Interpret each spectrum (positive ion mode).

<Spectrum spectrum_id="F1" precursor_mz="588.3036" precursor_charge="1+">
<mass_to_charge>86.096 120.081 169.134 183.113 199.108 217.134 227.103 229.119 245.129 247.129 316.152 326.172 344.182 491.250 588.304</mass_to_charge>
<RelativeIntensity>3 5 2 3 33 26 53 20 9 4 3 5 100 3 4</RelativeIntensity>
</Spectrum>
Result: Ion C29H42N5O8+, likely [M+H]+ of C29H41N5O8; structure open. RT = 4.9 min.
Chance of each structure for C29H41N5O8 [M+H]+: 22% CC(C)C(NC(=O)C(CCC(=O)O)NC(=O)C1CCCN1C(=O)C(Cc1ccccc1)NC(=O)C1CCCN1)C(=O)O (in silico); 78% not listed
Peak assignments: 120.081 = C8H10N+; 199.108 = C9H15N2O3+; 217.134 = C13H17N2O+; 227.103 = C10H15N2O4+; 229.119 = C10H17N2O4+; 245.129 = C14H17N2O2+; 326.172 = C15H24N3O5+; 344.182 = C15H26N3O6+; 588.304 = C29H42N5O8+ precursor

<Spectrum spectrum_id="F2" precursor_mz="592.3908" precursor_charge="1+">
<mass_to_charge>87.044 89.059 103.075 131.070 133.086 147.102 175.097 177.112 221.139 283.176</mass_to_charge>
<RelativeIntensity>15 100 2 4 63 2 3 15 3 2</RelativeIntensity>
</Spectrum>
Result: Ion C26H58NO13+, likely [M+NH4]+ of C26H54O13; structure open. RT = 4.9 min.
Chance of each structure for C26H54O13 [M+NH4]+: 43% CCOCCOCCOCCOCCOCCOCCOCCOCCOCCOCCOCCOCCO; 5% OCCOCCOCCOCCOCCOCCCCOCCOCCOCCOCCOCCOCCO; 52% not listed
Peak assignments: 87.044 = C4H7O2+; 89.059 = C4H9O2+; 131.070 = C6H11O3+; 177.112 = C8H17O4+

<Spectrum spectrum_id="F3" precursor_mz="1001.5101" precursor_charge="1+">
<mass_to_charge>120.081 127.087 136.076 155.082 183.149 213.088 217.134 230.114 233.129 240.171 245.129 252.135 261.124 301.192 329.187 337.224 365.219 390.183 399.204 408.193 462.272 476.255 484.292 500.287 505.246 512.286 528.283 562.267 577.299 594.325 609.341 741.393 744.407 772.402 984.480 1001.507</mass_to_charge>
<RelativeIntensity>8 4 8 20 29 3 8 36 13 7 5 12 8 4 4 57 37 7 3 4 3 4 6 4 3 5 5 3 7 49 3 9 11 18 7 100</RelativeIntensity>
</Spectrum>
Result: [M+H]+ of C50H68N10O12; a weak lead is CCC(C)C(NC(=O)C1CCCN1C(=O)CNC(=O)C1CCCN1C(=O)C(Cc1ccccc1)NC(=O)C1CCCN1C(=O)C(N)Cc1ccc(O)cc1)C(=O)N1CCCC1C(=O)NC(CC(N)=O)C(=O)O or something close to it. RT = 4.9 min.
Chance of each structure for C50H68N10O12 [M+H]+: 38% CCC(C)C(NC(=O)C1CCCN1C(=O)CNC(=O)C1CCCN1C(=O)C(Cc1ccccc1)NC(=O)C1CCCN1C(=O)C(N)Cc1ccc(O)cc1)C(=O)N1CCCC1C(=O)NC(CC(N)=O)C(=O)O; 62% not listed
Peak assignments: 120.081 = C8H10N+; 127.087 = C6H11N2O+; 136.076 = C8H10NO+; 155.082 = C7H11N2O2+; 183.149 = C10H19N2O+; 217.134 = C13H17N2O+; 233.129 = C13H17N2O2+; 240.171 = C12H22N3O2+; 245.129 = C14H17N2O2+; 252.135 = C12H18N3O3+; 261.124 = C14H17N2O3+; 301.192 = C18H25N2O2+; 329.187 = C19H25N2O3+; 337.224 = C17H29N4O3+; 984.480 = C50H66N9O12+; 1001.507 = C50H69N10O12+ precursor

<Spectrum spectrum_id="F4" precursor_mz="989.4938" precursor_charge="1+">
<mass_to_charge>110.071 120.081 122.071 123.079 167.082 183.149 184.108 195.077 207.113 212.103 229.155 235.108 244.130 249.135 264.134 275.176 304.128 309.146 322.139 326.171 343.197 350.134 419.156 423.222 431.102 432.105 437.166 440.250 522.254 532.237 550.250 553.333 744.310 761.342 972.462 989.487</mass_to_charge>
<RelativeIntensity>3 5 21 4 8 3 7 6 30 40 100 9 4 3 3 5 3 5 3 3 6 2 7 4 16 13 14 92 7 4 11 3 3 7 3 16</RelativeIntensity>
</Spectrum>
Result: Ion C45H69N10O15+, likely [M+H]+ of C45H68N10O15; structure open. RT = 4.8 min.
Peak assignments: 120.081 = C8H10N+; 122.071 = C6H8N3+; 167.082 = C8H11N2O2+; 184.108 = C8H14N3O2+; 195.077 = C9H11N2O3+; 207.113 = C11H15N2O2+; 212.103 = C9H14N3O3+; 229.155 = C11H21N2O3+; 235.108 = C12H15N2O3+; 275.176 = C16H23N2O2+; 989.487 = C45H69N10O15+ precursor

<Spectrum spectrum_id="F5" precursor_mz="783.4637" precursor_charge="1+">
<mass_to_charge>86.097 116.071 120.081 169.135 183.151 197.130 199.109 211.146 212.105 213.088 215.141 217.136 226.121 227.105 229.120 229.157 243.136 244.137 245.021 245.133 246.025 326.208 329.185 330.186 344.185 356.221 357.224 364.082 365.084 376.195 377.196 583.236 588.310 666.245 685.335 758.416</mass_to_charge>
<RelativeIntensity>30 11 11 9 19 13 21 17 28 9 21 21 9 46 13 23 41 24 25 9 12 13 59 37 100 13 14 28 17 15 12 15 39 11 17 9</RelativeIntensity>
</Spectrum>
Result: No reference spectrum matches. No confident formula. Small ions: 120.081 C8H10N+, 116.071 C5H10NO2+, 86.097 C5H12N+. Often a marker: 86.097 (leucine or isoleucine immonium); isomers are possible. RT = 4.8 min

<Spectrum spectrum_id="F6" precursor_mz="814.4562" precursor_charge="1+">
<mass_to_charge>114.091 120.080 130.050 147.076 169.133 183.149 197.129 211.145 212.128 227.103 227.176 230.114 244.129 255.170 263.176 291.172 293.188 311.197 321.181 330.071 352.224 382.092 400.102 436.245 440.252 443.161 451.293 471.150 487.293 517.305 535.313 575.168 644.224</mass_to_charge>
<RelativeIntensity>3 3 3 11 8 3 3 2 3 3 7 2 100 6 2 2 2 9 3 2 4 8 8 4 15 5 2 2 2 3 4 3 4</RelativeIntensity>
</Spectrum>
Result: Ion C37H64N7O13+, likely [M+H]+ of C37H63N7O13; structure open. RT = 4.8 min.
Peak assignments: 147.076 = C5H11N2O3+; 169.133 = C9H17N2O+; 227.176 = C12H23N2O2+; 244.129 = C10H18N3O4+; 255.170 = C13H23N2O3+; 382.092 = C20H16NO7+

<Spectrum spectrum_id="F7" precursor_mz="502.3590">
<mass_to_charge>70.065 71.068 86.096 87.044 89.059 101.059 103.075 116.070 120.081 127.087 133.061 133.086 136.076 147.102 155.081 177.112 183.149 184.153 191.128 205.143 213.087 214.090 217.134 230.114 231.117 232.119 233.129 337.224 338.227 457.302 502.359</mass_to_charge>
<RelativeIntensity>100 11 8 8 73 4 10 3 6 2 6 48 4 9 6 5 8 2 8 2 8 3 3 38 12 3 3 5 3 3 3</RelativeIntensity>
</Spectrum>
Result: Tentative composition C23H52NO10+. A better scan would help confirm this. RT = 4.9 min.
Peak assignments: 87.044 = C4H7O2+; 89.059 = C4H9O2+; 103.075 = C5H11O2+; 147.102 = C7H15O3+; 177.112 = C8H17O4+; 191.128 = C9H19O4+; 502.359 = C23H52NO10+ precursor

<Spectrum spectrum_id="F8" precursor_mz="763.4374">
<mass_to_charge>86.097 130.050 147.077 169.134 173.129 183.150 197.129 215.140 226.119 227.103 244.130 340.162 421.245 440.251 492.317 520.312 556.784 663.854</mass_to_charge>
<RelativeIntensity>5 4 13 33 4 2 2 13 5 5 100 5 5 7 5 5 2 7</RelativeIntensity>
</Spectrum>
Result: Ion C36H59N8O10+, likely [M+H]+ of C36H58N8O10; structure open. RT = 4.9 min.
Peak assignments: 86.097 = C5H12N+; 130.050 = C5H8NO3+; 147.077 = C5H11N2O3+; 169.134 = C9H17N2O+; 173.129 = C8H17N2O2+; 215.140 = C10H19N2O3+; 226.119 = C10H16N3O3+; 227.103 = C10H15N2O4+; 340.162 = C14H22N5O5+; 440.251 = C20H34N5O6+

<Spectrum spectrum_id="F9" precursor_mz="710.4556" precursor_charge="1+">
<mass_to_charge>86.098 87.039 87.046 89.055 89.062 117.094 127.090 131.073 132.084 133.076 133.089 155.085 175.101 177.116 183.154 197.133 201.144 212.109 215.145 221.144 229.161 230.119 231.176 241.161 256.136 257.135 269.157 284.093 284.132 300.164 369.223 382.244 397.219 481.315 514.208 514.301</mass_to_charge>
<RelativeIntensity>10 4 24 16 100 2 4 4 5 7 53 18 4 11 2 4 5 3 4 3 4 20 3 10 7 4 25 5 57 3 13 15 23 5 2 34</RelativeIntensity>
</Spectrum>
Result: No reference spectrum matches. No confident formula. Small ions: 155.085 C12H11+. RT = 4.9 min

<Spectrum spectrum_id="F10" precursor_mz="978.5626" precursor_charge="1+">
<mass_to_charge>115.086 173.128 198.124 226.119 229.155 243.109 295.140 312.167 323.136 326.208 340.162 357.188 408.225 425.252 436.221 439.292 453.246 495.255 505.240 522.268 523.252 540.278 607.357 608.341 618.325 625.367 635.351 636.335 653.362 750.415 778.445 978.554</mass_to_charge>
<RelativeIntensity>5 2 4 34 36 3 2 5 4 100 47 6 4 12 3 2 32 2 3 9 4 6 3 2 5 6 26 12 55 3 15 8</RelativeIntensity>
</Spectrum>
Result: Ion C45H76N11O13+, likely [M+H]+ of C45H75N11O13; structure open. RT = 4.9 min.
Peak assignments: 115.086 = C5H11N2O+; 226.119 = C10H16N3O3+; 229.155 = C11H21N2O3+; 978.554 = C45H76N11O13+ precursor

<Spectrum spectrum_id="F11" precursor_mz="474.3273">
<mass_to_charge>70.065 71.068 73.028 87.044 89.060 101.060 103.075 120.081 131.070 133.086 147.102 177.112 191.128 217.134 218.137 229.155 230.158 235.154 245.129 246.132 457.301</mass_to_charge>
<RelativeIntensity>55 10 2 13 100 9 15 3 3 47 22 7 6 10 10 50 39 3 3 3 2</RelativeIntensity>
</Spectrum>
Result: Composition C21H48NO10+; not identified further. Class: Organooxygen compounds. A better scan would help confirm this. RT = 4.8 min.
Peak assignments: 87.044 = C4H7O2+; 89.060 = C4H9O2+; 101.060 = C5H9O2+; 103.075 = C5H11O2+; 147.102 = C7H15O3+; 177.112 = C8H17O4+; 191.128 = C9H19O4+

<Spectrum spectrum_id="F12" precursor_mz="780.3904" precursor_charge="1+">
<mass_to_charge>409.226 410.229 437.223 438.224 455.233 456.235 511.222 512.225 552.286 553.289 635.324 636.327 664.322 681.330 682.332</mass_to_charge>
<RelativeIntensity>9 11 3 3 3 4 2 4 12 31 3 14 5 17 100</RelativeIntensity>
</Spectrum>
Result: Ion C37H55N7NaO10+, likely [M+Na]+ of C37H55N7O10; structure open. A better scan would help confirm this. RT = 4.8 min.
Chance of each structure for C37H55N7O10 [M+Na]+: 17% CC(NC(=O)C(N)C(C)C)C(=O)N1CCCC1C(=O)NC(Cc1ccccc1)C(=O)N1CCCC1C(=O)NC(CCC(=O)O)C(=O)NC(C(=O)O)C(C)C (in silico); 83% not listed
Peak assignments: 552.286 = C34H38N3O4+

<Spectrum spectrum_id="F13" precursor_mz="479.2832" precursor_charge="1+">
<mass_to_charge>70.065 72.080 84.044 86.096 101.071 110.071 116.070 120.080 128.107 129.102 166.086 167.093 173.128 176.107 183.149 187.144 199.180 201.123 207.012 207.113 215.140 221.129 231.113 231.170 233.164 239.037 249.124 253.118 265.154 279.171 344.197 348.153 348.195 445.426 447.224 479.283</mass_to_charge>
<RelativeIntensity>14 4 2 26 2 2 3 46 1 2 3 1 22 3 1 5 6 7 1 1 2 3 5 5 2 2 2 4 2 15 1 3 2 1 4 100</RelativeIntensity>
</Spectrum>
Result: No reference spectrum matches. No confident formula. Small ions: 120.080 C8H10N+, 116.070 C5H10NO2+, 86.096 C5H12N+, 72.080 C4H10N+, 70.065 C4H8N+. Often a marker: 120.080 (phenylalanine immonium), 86.096 (leucine or isoleucine immonium), 70.065 (proline immonium); isomers are possible. RT = 4.8 min

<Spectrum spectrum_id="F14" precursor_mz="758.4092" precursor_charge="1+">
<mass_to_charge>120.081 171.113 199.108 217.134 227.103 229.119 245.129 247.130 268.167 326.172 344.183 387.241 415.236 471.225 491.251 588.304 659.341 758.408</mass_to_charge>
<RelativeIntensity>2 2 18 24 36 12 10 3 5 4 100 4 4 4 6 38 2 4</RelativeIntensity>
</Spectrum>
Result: Ion C37H56N7O10+, likely [M+H]+ of C37H55N7O10; structure open. RT = 4.8 min.
Chance of each structure for C37H55N7O10 [M+H]+: 22% CC(NC(=O)C(N)C(C)C)C(=O)N1CCCC1C(=O)NC(Cc1ccccc1)C(=O)N1CCCC1C(=O)NC(CCC(=O)O)C(=O)NC(C(=O)O)C(C)C (in silico); 78% not listed
Peak assignments: 199.108 = C9H15N2O3+; 217.134 = C13H17N2O+; 245.129 = C14H17N2O2+; 268.167 = C13H22N3O3+; 491.251 = C24H35N4O7+; 588.304 = C29H42N5O8+; 758.408 = C37H56N7O10+ precursor

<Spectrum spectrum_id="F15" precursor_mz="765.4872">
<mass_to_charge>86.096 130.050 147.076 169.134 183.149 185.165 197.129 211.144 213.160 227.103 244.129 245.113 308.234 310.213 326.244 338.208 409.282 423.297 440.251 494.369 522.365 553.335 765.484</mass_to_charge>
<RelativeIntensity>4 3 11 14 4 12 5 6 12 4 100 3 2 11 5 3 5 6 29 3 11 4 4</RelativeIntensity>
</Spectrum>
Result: Ion C37H65N8O9+, likely [M+H]+ of C37H64N8O9; structure open. RT = 4.9 min.
Peak assignments: 147.076 = C5H11N2O3+; 169.134 = C9H17N2O+; 183.149 = C10H19N2O+; 185.165 = C10H21N2O+; 197.129 = C10H17N2O2+; 211.144 = C11H19N2O2+; 213.160 = C11H21N2O2+; 227.103 = C10H15N2O4+; 244.129 = C10H18N3O4+; 310.213 = C16H28N3O3+; 326.244 = C17H32N3O3+; 440.251 = C20H34N5O6+; 553.335 = C26H45N6O7+; 765.484 = C37H65N8O9+ precursor

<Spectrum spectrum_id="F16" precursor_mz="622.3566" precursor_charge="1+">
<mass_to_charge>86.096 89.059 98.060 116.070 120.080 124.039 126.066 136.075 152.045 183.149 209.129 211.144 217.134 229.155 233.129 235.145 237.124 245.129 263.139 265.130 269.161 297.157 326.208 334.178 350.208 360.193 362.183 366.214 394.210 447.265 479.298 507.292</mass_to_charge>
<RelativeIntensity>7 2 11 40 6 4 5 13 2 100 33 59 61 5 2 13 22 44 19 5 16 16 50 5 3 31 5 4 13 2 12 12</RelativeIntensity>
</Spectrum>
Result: Tentative composition C29H48N7O8+. Another ion of the same compound would help confirm this. RT = 4.9 min.
Peak assignments: 86.096 = C5H12N+; 98.060 = C5H8NO+; 116.070 = C5H10NO2+; 120.080 = C8H10N+; 126.066 = C5H8N3O+; 136.075 = C8H10NO+; 183.149 = C10H19N2O+; 209.129 = C11H17N2O2+; 211.144 = C11H19N2O2+; 217.134 = C13H17N2O+; 229.155 = C11H21N2O3+; 235.145 = C13H19N2O2+; 237.124 = C12H17N2O3+; 245.129 = C14H17N2O2+; 263.139 = C14H19N2O3+; 265.130 = C12H17N4O3+; 269.161 = C12H21N4O3+; 297.157 = C13H21N4O4+; 360.193 = C19H26N3O4+; 362.183 = C17H24N5O4+; 479.298 = C23H39N6O5+; 507.292 = C24H39N6O6+

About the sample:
Source: Escherichia coli
Mass spectrometer: Orbitrap ID-X
Extract: XAD resin
Method: Orbitrap ID-X LC-MS/MS
Study: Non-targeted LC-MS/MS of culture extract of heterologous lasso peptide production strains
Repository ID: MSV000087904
